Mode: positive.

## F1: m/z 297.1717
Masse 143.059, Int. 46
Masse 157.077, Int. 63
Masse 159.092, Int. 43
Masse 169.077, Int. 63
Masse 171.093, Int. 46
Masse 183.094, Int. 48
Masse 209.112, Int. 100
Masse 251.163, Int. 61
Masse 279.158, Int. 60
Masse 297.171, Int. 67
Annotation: No annotation. Eluted at 1.8 min.

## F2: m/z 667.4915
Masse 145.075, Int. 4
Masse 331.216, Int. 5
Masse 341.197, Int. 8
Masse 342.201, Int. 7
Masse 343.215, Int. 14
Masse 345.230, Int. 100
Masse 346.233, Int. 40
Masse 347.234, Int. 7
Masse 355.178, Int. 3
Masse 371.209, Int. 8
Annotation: No confident match or formula. Eluted at 4.5 min.

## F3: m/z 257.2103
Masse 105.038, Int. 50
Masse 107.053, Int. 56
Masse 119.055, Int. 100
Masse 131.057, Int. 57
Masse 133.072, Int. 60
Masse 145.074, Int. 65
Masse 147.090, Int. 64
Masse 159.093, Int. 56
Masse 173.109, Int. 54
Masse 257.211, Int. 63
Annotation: No confident match or formula. Eluted at 3.9 min.

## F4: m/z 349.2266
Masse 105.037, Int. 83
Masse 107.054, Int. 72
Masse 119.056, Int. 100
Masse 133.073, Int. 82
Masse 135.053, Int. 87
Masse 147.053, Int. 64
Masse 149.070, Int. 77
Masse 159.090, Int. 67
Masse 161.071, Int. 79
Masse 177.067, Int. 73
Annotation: Unassigned. Eluted at 3.3 min.

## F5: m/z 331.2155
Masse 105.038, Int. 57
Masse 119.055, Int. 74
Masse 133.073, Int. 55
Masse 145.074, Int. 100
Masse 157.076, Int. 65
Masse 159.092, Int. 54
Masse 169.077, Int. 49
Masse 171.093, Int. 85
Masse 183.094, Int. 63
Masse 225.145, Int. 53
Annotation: No confident match or formula. Eluted at 4.2 min.

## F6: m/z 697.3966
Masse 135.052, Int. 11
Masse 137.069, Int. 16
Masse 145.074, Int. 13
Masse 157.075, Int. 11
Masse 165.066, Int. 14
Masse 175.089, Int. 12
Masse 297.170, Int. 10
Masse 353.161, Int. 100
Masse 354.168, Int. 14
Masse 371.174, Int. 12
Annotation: No confident match or formula. Eluted at 3.0 min.

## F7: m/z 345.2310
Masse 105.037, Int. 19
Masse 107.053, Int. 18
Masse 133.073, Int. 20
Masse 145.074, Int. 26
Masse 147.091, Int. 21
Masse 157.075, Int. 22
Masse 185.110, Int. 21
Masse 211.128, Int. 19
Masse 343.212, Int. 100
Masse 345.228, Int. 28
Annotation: Unassigned. Eluted at 3.6 min.

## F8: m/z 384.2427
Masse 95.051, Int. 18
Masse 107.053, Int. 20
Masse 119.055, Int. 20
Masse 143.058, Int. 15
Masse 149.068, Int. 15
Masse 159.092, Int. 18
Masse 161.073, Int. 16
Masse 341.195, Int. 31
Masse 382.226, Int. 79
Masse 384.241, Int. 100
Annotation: No annotation. Eluted at 3.8 min.

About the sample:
Organism or sample type: Sarcophyton glaucum
Acquired on: maXis
Method: C18 reverse phase, ESI positive, maXis
Material: soft coral crude extract
Strain: S. glaucum clade D
Extract: dichloromethane-methanol (1:1)
Latitude and longitude as deposited: 7.21 N, 134.38 E
Setting: Neco Channel
Data set: Sarcophyton coral samples from Palau
